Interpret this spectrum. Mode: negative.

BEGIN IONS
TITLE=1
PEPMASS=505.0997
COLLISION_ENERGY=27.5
60.993 17 CHO3-
88.988 100 C2HO4-
89.024 8 C3H5O3-
END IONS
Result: Tentative composition C23H21O13-. Estimated probability 0.68.

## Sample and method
Source given for the study: Glycine max
MS platform: Q Exactive
Study: Reference metabolome of Glycine max, several tissues, redundant spectra removed
